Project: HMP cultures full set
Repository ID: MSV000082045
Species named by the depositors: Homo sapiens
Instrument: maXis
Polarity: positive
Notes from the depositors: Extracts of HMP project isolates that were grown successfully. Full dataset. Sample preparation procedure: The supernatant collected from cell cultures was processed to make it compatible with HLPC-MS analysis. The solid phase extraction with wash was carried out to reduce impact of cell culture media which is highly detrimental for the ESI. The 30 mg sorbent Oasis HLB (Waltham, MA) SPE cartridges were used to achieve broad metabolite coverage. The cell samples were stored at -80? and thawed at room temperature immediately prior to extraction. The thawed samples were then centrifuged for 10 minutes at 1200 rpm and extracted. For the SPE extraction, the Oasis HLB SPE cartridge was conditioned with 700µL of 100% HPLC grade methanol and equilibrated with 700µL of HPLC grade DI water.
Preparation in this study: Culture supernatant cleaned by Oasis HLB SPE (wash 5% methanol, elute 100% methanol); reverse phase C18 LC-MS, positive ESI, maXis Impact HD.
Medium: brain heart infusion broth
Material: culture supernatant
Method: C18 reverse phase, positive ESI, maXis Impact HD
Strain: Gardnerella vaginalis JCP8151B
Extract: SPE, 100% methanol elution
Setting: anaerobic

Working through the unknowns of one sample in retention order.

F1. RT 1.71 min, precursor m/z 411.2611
84.082;10% C5H10N+, 86.094;5%, 116.071;7% C5H10NO2+, 120.081;4%, 136.077;4%, 171.147;10%, 213.092;6%, 213.125;100% C13H15N3+•, 214.127;11%, 220.071;5% C10H10N3O3+ (C10H25NO2 lost), 227.133;8% C6H19N4O5+ (C14H16 lost), 345.071;8%, 409.681;4%
Tentatively CC(C)C(N)C(=O)NC(C(=O)N1CCCC1C(=O)N1CCCC1C(=O)O)C(C)C or a related isomer (C20H34N4O5, [M+H]+). Likely class: Polypeptides. A better scan would help confirm this.
Possible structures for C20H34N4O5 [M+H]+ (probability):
- 58% CC(C)C(N)C(=O)NC(C(=O)N1CCCC1C(=O)N1CCCC1C(=O)O)C(C)C
- 42% other

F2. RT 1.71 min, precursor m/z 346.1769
84.069;15%, 110.070;33% C5H8N3+, 118.084;15%, 120.079;20%, 128.073;18%, 129.102;19% C6H13N2O+, 130.061;15% C4H8N3O2+, 130.086;14% C6H12NO2+, 131.070;21% C6H11O3+, 157.100;17% C12H13+ (C6H11N3O4 lost), 158.092;16% C6H12N3O2+ (C12H12O2 lost), 167.071;79% C12H9N+•, 169.096;16% C8H13N2O2+ (C10H11NO2 lost), 170.094;21%, 172.111;65% C12H14N+ (C6H10N2O4 lost), 181.088;17% C13H11N+•, 182.095;30% C13H12N+ (C5H12N2O4 lost), 184.099;17% C12H12N2+•, 199.122;39% C13H15N2+ (C5H9NO4 lost), 210.087;16% C9H12N3O3+ (C9H12O lost), 212.114;15% C10H16N2O3+•, 223.101;19%, 228.134;17% C10H18N3O3+ (C8H6O lost), 289.118;41% C15H17N2O4+ (C3H7N lost), 315.825;17%, 329.147;14% C18H21N2O4+ (NH3 lost), 331.077;14%, 346.174;100% C18H24N3O4+ (precursor)
Ion formula probably C18H24N3O4+. A better scan would help confirm this.

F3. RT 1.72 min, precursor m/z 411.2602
86.097;4% C5H12N+, 110.070;4% C5H8N3+, 116.071;9% C5H10NO2+, 136.077;5%, 171.151;7%, 213.123;100% C10H17N2O3+ (C10H18N2O2 lost), 214.124;13%, 224.157;5%, 226.116;4%, 297.056;5%, 300.156;4%, 345.079;11%
Tentatively CC(C)C(N)C(=O)NC(C(=O)N1CCCC1C(=O)N1CCCC1C(=O)O)C(C)C or a related isomer (C20H34N4O5, [M+H]+). A better scan would help confirm this.
Possible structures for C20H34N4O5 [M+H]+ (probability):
- 62% CC(C)C(N)C(=O)NC(C(=O)N1CCCC1C(=O)N1CCCC1C(=O)O)C(C)C
- 38% other

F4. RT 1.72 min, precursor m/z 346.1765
84.079;13%, 86.094;28%, 96.041;11%, 110.072;14% C5H8N3+, 118.063;13%, 129.102;28% C6H13N2O+, 130.065;37% C9H8N+, 130.102;9%, 136.077;12%, 144.096;11%, 156.081;23% C11H10N+ (C7H14N2O4 lost), 157.093;18%, 167.072;42% C12H9N+•, 168.078;19%, 172.112;76% C12H14N+ (C6H10N2O4 lost), 173.095;9% C12H13O+ (C6H11N3O3 lost), 173.117;26%, 181.077;11% C12H9N2+ (C6H15NO4 lost), 182.096;54% C13H12N+ (C5H12N2O4 lost), 183.096;13%, 184.093;11%, 210.085;14% C9H12N3O3+ (C9H12O lost), 214.122;11% C14H16NO+ (C4H8N2O3 lost), 227.002;10%, 260.162;12% C16H22NO2+ (C2H2N2O2 lost), 289.118;47% C15H17N2O4+ (C3H7N lost), 290.121;13%, 346.175;100% C18H24N3O4+ (precursor)
Likely formula C18H23N3O4 ([M+H]+, ion C18H24N3O4+). A better scan would help confirm this.

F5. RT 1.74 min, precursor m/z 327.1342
84.080;12% C5H10N+, 84.962;13%, 86.082;9%, 91.055;18% C7H7+, 107.049;55% C7H7O+, 114.041;8%, 116.071;24% C5H10NO2+, 118.061;12%, 119.048;13% C8H7O+, 132.082;13%, 134.059;12% C8H8NO+ (C10H11NO3 lost), 136.074;100%, 147.043;8% C9H7O2+ (C9H12N2O2 lost), 158.087;12%, 164.097;8%, 214.128;10%, 221.093;56%, 222.103;9%, 225.123;10%, 227.137;8%, 237.109;9%, 255.117;12%, 255.146;12%, 257.082;8%, 259.005;8%, 299.137;8% C17H19N2O3+ (CO lost), 313.049;9%, 327.133;33% C18H19N2O4+ (precursor)
Likely formula C18H18N2O4 ([M+H]+, ion C18H19N2O4+). A better scan would help confirm this.
Possible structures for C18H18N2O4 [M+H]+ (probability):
- 39% O=C1NC(Cc2ccc(O)cc2)C(=O)NC1Cc1ccc(O)cc1
- 61% other

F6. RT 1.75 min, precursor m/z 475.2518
227.137;8%, 249.120;100%, 250.126;10%, 251.081;30%, 267.128;10% C8H19N4O6+, 359.179;4%, 360.689;13%, 361.189;5%, 368.182;9%, 368.685;10%
Ion formula probably C22H36N4NaO6+. A better scan would help confirm this.

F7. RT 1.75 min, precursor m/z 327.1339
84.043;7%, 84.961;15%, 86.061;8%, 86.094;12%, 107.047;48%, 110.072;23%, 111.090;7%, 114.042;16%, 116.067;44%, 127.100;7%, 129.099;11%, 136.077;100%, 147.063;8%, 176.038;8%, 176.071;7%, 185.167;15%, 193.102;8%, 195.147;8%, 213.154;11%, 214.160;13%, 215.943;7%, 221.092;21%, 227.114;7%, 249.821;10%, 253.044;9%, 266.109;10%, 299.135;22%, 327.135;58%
Likely formula C18H18N2O4 ([M+H]+, ion C18H19N2O4+).

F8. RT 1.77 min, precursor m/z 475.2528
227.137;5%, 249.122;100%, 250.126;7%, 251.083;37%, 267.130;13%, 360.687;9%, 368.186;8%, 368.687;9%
Composition C22H36N4NaO6+; not identified further. A better scan would help confirm this.

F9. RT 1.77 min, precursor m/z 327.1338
84.042;9%, 84.960;13%, 85.040;8% C3H5N2O+, 91.053;7% C7H7+, 107.049;8% C7H7O+, 114.041;10%, 116.070;32% C5H10NO2+, 120.081;9%, 129.096;6%, 136.076;100% C8H10NO+ (C10H9NO3 lost), 143.084;6%, 153.136;6%, 176.040;6%, 185.165;20%, 188.146;7%, 192.130;6%, 194.042;6%, 211.106;8% C10H15N2O3+ (C8H4O lost), 213.160;33%, 221.091;36% C11H13N2O3+ (C7H6O lost), 227.141;9% C16H19O+ (C2N2O3 lost), 240.146;6%, 254.114;10%, 299.141;11%, 307.125;7%, 311.091;10%, 325.088;8%, 327.133;74% C18H19N2O4+ (precursor)
Likely formula C18H18N2O4 ([M+H]+, ion C18H19N2O4+).
Possible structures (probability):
- 46% O=C1NC(Cc2ccc(O)cc2)C(=O)NC1Cc1ccc(O)cc1 as [M+H]+
- 18% Tyr-Tyr, NC(Cc1ccc(O)cc1)C(=O)NC(Cc1ccc(O)cc1)C(=O)O as [M+H-H2O]+
- 36% other

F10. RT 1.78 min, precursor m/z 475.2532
227.135;4%, 249.122;100%, 250.124;12%, 251.083;34%, 267.132;9%, 360.685;5%, 368.184;13% C20H27NNaO4+ (C2H9N3O2 lost), 368.687;6%
Composition C22H36N4NaO6+; not identified further. A better scan would help confirm this.

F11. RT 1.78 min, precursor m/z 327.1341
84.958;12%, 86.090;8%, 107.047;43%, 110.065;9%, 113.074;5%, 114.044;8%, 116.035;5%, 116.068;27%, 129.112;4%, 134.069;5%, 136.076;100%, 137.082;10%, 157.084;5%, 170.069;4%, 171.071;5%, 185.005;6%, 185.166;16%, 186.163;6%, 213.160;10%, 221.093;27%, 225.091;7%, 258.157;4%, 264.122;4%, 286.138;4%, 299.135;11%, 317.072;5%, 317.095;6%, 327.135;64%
Ion formula probably C18H19N2O4+. A better scan would help confirm this.

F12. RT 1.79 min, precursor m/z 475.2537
86.096;5% C5H12N+, 227.138;9% C11H19N2O3+, 249.122;100%, 250.121;10%, 251.083;33%, 252.083;5%, 265.091;5%, 267.129;9%, 301.108;6%, 319.118;4% C17H19O6+ (C5H17N4Na lost), 368.183;15%, 368.686;11%, 369.185;4%
Composition C22H36N4NaO6+; not identified further. A better scan would help confirm this.

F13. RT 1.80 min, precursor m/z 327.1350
86.096;25% C5H12N+, 91.053;5% C7H7+, 99.052;6%, 107.049;58% C7H7O+, 113.033;7% C4H5N2O2+, 116.070;37% C5H10NO2+, 136.076;100% C8H10NO+ (C10H9NO3 lost), 137.075;7%, 146.062;6%, 149.075;6%, 164.068;5%, 172.982;7%, 185.163;41%, 213.159;24%, 214.148;5%, 221.067;5%, 221.091;29% C11H13N2O3+ (C7H6O lost), 225.020;5%, 232.127;5%, 239.138;6%, 276.159;5%, 297.061;5%, 299.140;18% C17H19N2O3+ (CO lost), 307.121;6%, 318.658;5%, 319.062;5%, 325.118;8%, 327.136;48% C18H19N2O4+ (precursor)
Likely O=C1NC(Cc2ccc(O)cc2)C(=O)NC1Cc1ccc(O)cc1 or a close isomer (C18H18N2O4, [M+H]+). Likely class: Carboxylic acids and derivatives.
Possible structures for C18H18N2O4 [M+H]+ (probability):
- 76% O=C1NC(Cc2ccc(O)cc2)C(=O)NC1Cc1ccc(O)cc1
- 24% other

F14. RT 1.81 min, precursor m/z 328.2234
84.043;7%, 86.095;47% C5H12N+, 91.054;7% C7H7+, 104.053;5%, 107.048;41% C7H7O+, 116.070;100% C5H10NO2+, 119.050;6% C8H7O+, 136.074;88%, 137.079;24%, 145.113;5%, 146.060;8% C9H8NO+ (C7H22N2O3 lost), 147.067;6%, 164.068;6%, 185.164;74% C10H21N2O+ (C6H9NO3 lost), 186.167;5%, 211.106;8% C10H15N2O3+ (C6H15NO lost), 213.160;40% C11H21N2O2+ (C5H9NO2 lost), 221.093;22%, 222.090;11%, 227.140;5%, 229.156;13% C11H21N2O3+ (C5H9NO lost), 255.120;6%, 289.111;5%, 299.139;20%, 300.143;6%, 301.041;5%, 301.111;6%, 311.104;6%
Tentatively Ile-Val-Pro, CCC(C)C(N)C(=O)NC(C(=O)N1CCCC1C(=O)O)C(C)C or a related isomer (C16H29N3O4, [M+H]+). Likely class: Carboxylic acids and derivatives.
Possible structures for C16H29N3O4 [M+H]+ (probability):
- 17% Val-Leu-Pro, CC(C)CC(NC(=O)C(N)C(C)C)C(=O)N1CCCC1C(=O)O
- 11% Val-Ile-Pro, CCC(C)C(NC(=O)C(N)C(C)C)C(=O)N1CCCC1C(=O)O
- 9% Ile-Val-Pro, CCC(C)C(N)C(=O)NC(C(=O)N1CCCC1C(=O)O)C(C)C
- 7% Leu-Val-Pro, CC(C)CC(N)C(=O)NC(C(=O)N1CCCC1C(=O)O)C(C)C
- 56% other

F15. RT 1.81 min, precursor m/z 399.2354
84.045;6% C4H6NO+, 86.095;7% C5H12N+, 127.089;4%, 129.102;3% C6H13N2O+, 163.085;4%, 181.100;11%, 187.106;5% C8H15N2O3+, 187.146;3%, 209.089;7% C8H11N5O2+•, 210.093;3%, 223.148;3%, 226.117;4%, 227.099;4%, 227.147;3%, 229.140;3% C8H17N6O2+ (C9H14O3 lost), 251.105;3%, 265.099;3%, 268.141;7% C11H18N5O3+ (C6H13NO2 lost), 269.127;3%, 286.151;32%, 287.158;5%, 302.108;4%, 311.090;4%, 329.097;9%, 347.121;5%, 368.183;7%, 368.682;4%, 399.236;100% C17H31N6O5+ (precursor)
Likely formula C17H30N6O5 ([M+H]+, ion C17H31N6O5+). A better scan would help confirm this.

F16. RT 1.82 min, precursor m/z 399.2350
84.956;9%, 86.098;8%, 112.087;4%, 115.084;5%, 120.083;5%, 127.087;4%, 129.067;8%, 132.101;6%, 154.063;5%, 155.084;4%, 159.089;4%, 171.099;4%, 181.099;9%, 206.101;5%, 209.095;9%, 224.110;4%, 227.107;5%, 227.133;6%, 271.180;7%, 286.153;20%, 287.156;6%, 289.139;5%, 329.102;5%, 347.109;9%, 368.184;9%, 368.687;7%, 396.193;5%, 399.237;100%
Ion formula probably C17H31N6O5+. A better scan would help confirm this.

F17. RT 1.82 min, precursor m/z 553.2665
107.047;8%, 114.041;5%, 124.087;18% C6H10N3+, 136.075;49% C8H10NO+, 181.100;11% C14H13+, 193.097;5% C10H13N2O2+, 199.139;5%, 209.102;13%, 221.090;9% C11H13N2O3+, 227.138;83% C11H19N2O3+, 228.144;13%, 254.110;5%, 294.197;4% C19H24N3+, 297.057;5%, 299.141;6% C22H19O+, 301.029;7%, 322.189;5% C20H24N3O+, 327.069;20%, 327.134;100%, 328.138;30%, 329.026;4%, 345.074;32%, 346.077;6%, 435.270;8%, 438.207;4%, 438.730;4%, 525.199;15%, 536.320;5%
Likely formula C29H36N4O7 ([M+H]+, ion C29H37N4O7+).

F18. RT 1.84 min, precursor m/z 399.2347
84.047;7%, 84.085;4%, 86.060;5% C4H8NO+, 86.095;6%, 95.060;5% C5H7N2+, 112.090;6%, 115.085;4%, 129.066;8% C5H9N2O2+, 136.074;5%, 154.060;4% C6H8N3O2+, 155.081;7% C7H11N2O2+, 181.098;9%, 182.088;4%, 209.127;4% C11H17N2O2+ (C6H14N4O3 lost), 225.169;6% C11H21N4O+ (C6H10N2O4 lost), 227.139;5% C11H19N2O3+ (C6H12N4O2 lost), 250.143;4% C14H20NO3+ (C3H11N5O2 lost), 268.145;7% C16H18N3O+ (CH13N3O4 lost), 271.173;6% C7H23N6O5+ (C10H8 lost), 286.151;19% C11H20N5O4+ (C6H11NO lost), 287.161;8%, 306.141;4%, 311.096;6%, 329.102;5%, 347.108;7%, 358.166;4%, 368.184;4%, 399.234;100% C17H31N6O5+ (precursor)
Likely formula C17H30N6O5 ([M+H]+, ion C17H31N6O5+). A better scan would help confirm this.

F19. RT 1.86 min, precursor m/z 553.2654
86.059;5% C4H8NO+, 124.086;34% C6H10N3+, 136.075;50% C8H10NO+, 136.117;4%, 137.076;4%, 181.109;11%, 199.142;6% C10H19N2O2+, 209.105;19% C14H13N2+, 210.097;5% C7H16NO6+, 211.016;5%, 221.093;8% C11H13N2O3+, 227.002;4%, 227.138;86% C11H19N2O3+, 228.143;14%, 229.100;7% C18H13+, 254.114;6%, 299.141;5% C22H19O+, 322.188;9%, 327.063;4%, 327.133;100% C18H19N2O4+, 328.135;17%, 345.074;7%, 435.268;13%, 525.200;20%, 526.219;6%
Likely formula C29H36N4O7 ([M+H]+, ion C29H37N4O7+).
